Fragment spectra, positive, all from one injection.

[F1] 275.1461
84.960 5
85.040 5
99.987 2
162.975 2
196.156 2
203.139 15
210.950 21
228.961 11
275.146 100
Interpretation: Composition C11H24NaO6+; not identified further. This ion alone may not settle the call. Retention 208 s.

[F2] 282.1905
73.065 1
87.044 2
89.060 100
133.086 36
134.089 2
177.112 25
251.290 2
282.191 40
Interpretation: [M+NH4]+ of C12H24O6, probably 18-Crown-6, C1COCCOCCOCCOCCOCCO1. Estimated probability 0.79. Retention 219 s.
Candidates for C12H24O6 [M+NH4]+, with the chance of each: 0.79 18-Crown-6, C1COCCOCCOCCOCCOCCO1; 0.21 none of these
Assigned peaks: 89.060 = C4H9O2+; 133.086 = C6H13O3+; 177.112 = C8H17O4+; 282.191 = C12H28NO6+ precursor

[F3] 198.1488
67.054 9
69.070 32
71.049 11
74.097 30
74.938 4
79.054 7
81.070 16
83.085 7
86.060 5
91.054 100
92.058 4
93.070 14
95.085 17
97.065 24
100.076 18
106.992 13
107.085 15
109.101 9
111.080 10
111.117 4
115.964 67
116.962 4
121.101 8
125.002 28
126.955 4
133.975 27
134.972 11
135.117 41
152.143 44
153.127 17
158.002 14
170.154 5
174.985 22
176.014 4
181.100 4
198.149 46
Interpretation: Composition C11H20NO2+; not identified further. This scan alone may not settle the call. Estimated probability 0.97. Retention 286 s.
Assigned peaks: 67.054 = C5H7+; 69.070 = C5H9+; 71.049 = C4H7O+; 79.054 = C6H7+; 81.070 = C6H9+; 83.085 = C6H11+; 91.054 = C7H7+; 93.070 = C7H9+; 95.085 = C7H11+; 97.065 = C6H9O+; 107.085 = C8H11+ (C3H9NO2 lost); 109.101 = C8H13+ (C3H7NO2 lost); 111.080 = C7H11O+ (C4H9NO lost); 121.101 = C9H13+ (C2H7NO2 lost); 135.117 = C10H15+ (CH5NO2 lost); 152.143 = C10H18N+ (CH2O2 lost); 153.127 = C10H17O+ (CH3NO lost); 170.154 = C10H20NO+ (CO lost); 198.149 = C11H20NO2+ precursor

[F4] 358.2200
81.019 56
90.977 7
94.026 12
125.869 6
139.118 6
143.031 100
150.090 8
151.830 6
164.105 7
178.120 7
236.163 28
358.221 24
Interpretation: Formula candidates: C16H33NNaO6+ 0.14. Retention 309 s.

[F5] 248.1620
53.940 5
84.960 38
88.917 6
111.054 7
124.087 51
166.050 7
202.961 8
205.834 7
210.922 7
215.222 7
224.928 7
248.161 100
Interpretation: Composition C13H23NNaO2+; not identified further. This ion alone may not settle the call. Retention 338 s.

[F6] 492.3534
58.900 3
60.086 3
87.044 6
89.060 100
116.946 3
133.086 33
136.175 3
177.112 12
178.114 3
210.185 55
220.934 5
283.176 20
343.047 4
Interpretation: Formula candidates: C25H50NO8+ 0.70. Assuming C25H50NO8+: fragment formulas: 283.176 C12H27O7+, 210.185 C13H24NO+, 177.112 C8H17O4+, 133.086 C6H13O3+, 89.060 C4H9O2+, 87.044 C4H7O2+. Retention 338 s.

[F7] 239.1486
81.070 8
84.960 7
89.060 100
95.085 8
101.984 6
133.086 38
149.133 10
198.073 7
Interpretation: [M+H]+ of C10H22O6; probably pentaethylene glycol, OCCOCCOCCOCCOCCO or a near isomer. Class: Organooxygen compounds. Estimated probability 0.82. Retention 387 s.
Candidates for C10H22O6 [M+H]+, with the chance of each: 0.44 pentaethylene glycol, OCCOCCOCCOCCOCCO; 0.56 none of these
Assigned peaks: 81.070 = C6H9+; 89.060 = C4H9O2+; 95.085 = C7H11+; 133.086 = C6H13O3+

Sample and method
Source given for the study: food fermentation metagenome
Mass spectrometer: Q Exactive
Preparation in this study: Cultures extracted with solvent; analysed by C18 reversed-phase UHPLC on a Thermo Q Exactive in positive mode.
Method: C18 RP-UHPLC positive, Q Exactive
Project: cheese cultures - Jan 2018
